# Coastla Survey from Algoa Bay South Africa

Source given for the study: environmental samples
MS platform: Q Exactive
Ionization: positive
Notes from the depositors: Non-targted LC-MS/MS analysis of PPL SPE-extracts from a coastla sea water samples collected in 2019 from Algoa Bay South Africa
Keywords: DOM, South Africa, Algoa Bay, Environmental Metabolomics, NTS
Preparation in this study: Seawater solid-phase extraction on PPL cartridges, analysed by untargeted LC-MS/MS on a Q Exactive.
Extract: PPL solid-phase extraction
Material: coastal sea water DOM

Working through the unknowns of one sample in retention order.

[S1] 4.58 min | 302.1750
mz 302.1749 intensity 100 C18H24NO3+ precursor, mz 242.1539 intensity 56 C16H20NO+ (loss of C2H4O2), mz 267.1228 intensity 9, mz 285.1337 intensity 5, mz 249.1122 intensity 4, mz 221.1171 intensity 4 C13H17O3+ (loss of C5H7N)
mz 249.1487 intensity 4 C15H21O3+ (loss of C3H3N), mz 207.1016 intensity 4 C12H15O3+ (loss of C6H9N), mz 267.1588 intensity 4, mz 239.1279 intensity 3, mz 179.1066 intensity 3 C11H15O2+, mz 231.1377 intensity 2 C15H19O2+ (loss of C3H5NO)
mz 189.0911 intensity 2 C12H13O2+, mz 253.1075 intensity 2, mz 161.0961 intensity 2, mz 99.0445 intensity 2, mz 284.1302 intensity 2, mz 235.0965 intensity 2
What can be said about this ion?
Ion formula probably C18H24NO3+. (p = 0.80)

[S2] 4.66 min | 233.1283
mz 233.1287 intensity 100 C13H17N2O2+ precursor, mz 201.1022 intensity 62 C12H13N2O+ (loss of CH4O), mz 159.0916 intensity 15 C10H11N2+ (loss of C3H6O2), mz 173.1076 intensity 4 C11H13N2+ (loss of C2H4O2), mz 187.1113 intensity 4, mz 173.0955 intensity 3 C12H13O+ (loss of CH4N2O)
mz 145.1011 intensity 3, mz 159.1165 intensity 3 C12H15+ (loss of CH2N2O2), mz 215.1082 intensity 2, mz 187.1479 intensity 2, mz 131.0854 intensity 2, mz 173.1314 intensity 2
mz 215.1435 intensity 2, mz 105.0702 intensity 2, mz 191.1052 intensity 1, mz 133.1010 intensity 1, mz 119.0858 intensity 1
What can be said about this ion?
Ion C13H17N2O2+, likely [M+H]+ of C13H16N2O2; structure open. (p = 0.72)

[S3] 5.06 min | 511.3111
mz 167.0703 intensity 100 C9H11O3+, mz 81.0341 intensity 67 C5H5O+, mz 301.1645 intensity 53, mz 109.0288 intensity 45 C6H5O2+, mz 185.0809 intensity 35 C9H13O4+, mz 139.0754 intensity 34 C8H11O2+
mz 87.0446 intensity 23 C4H7O2+, mz 368.0992 intensity 19, mz 243.1224 intensity 18 C12H19O5+, mz 97.0290 intensity 16 C5H5O2+, mz 143.0703 intensity 15 C7H11O3+, mz 111.0443 intensity 14 C6H7O2+
mz 117.0913 intensity 13 C6H13O2+, mz 225.1113 intensity 12 C12H17O4+, mz 359.2069 intensity 11, mz 127.0393 intensity 11 C6H7O3+, mz 101.0600 intensity 11 C5H9O2+, mz 83.0498 intensity 11 C5H7O+
Best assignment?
Ion C24H47O11+, likely [M+H]+ of C24H46O11; structure open. (p = 0.72)

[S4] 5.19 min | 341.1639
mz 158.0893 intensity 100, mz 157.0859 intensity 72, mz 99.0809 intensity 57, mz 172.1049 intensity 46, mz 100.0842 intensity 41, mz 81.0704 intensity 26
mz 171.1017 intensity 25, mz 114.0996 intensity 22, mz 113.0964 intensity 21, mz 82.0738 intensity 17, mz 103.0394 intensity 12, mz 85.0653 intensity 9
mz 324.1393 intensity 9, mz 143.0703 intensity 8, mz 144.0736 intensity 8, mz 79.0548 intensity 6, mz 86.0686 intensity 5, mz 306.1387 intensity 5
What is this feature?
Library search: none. No formula scored well. Small ions: 171.1017 C9H15O3+, 157.0859 C8H13O3+, 143.0703 C7H11O3+, 113.0964 C7H13O+, 103.0394 C4H7O3+, 99.0809 C6H11O+, 85.0653 C5H9O+.

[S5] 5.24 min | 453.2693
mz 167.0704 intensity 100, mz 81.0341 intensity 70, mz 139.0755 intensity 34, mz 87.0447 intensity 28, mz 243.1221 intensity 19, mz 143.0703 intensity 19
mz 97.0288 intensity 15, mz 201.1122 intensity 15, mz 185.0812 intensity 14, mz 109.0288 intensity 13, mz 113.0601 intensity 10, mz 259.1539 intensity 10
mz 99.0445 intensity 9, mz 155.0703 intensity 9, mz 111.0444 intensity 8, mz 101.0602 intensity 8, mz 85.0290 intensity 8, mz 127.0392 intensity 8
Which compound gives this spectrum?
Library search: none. No formula scored well. Small ions: 167.0704 C9H11O3+, 155.0703 C8H11O3+, 143.0703 C7H11O3+, 139.0755 C8H11O2+, 127.0392 C6H7O3+, 113.0601 C6H9O2+, 111.0444 C6H7O2+, 109.0288 C6H5O2+, 101.0602 C5H9O2+, 99.0445 C5H7O2+, 97.0288 C5H5O2+.

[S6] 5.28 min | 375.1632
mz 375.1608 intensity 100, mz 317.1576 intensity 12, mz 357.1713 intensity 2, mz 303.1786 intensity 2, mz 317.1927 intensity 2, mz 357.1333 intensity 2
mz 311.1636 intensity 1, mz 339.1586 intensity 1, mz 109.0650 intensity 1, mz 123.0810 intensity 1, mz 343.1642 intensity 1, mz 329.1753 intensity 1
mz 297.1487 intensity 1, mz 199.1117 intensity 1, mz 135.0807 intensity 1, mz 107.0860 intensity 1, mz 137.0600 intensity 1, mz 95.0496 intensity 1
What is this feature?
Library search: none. Tentative formulas, best first: C21H27O4S+, score 0.15. Small ions: 137.0600 C8H9O2+, 123.0810 C8H11O+, 109.0650 C7H9O+, 107.0860 C8H11+, 95.0496 C6H7O+.

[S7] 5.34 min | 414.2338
mz 117.0549 intensity 100 C5H9O3+, mz 99.0445 intensity 46 C5H7O2+, mz 127.0756 intensity 44 C7H11O2+, mz 414.2334 intensity 34 C17H36NO10+ precursor, mz 131.0705 intensity 26 C6H11O3+, mz 87.0447 intensity 25 C4H7O2+
mz 86.0970 intensity 18, mz 89.0603 intensity 18 C4H9O2+, mz 185.1288 intensity 17, mz 157.0861 intensity 17 C8H13O3+, mz 103.0394 intensity 16 C4H7O3+, mz 379.1826 intensity 14
mz 112.1124 intensity 14, mz 361.1685 intensity 14, mz 142.0866 intensity 13, mz 114.0917 intensity 12, mz 133.0862 intensity 11, mz 379.1408 intensity 11
What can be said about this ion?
Ion formula probably C17H36NO10+. (p = 0.56)

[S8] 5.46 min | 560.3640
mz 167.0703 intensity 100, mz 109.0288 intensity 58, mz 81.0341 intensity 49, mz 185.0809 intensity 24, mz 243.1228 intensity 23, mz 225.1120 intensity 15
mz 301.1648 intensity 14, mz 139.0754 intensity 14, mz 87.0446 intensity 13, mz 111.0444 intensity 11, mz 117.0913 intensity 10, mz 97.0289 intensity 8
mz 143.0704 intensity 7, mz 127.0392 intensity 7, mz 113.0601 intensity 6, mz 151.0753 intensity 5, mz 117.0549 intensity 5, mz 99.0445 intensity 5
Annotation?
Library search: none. No formula scored well. Small ions: 167.0703 C9H11O3+, 151.0753 C9H11O2+, 143.0704 C7H11O3+, 139.0754 C8H11O2+, 127.0392 C6H7O3+, 117.0913 C6H13O2+, 117.0549 C5H9O3+, 113.0601 C6H9O2+, 111.0444 C6H7O2+, 109.0288 C6H5O2+, 97.0289 C5H5O2+.
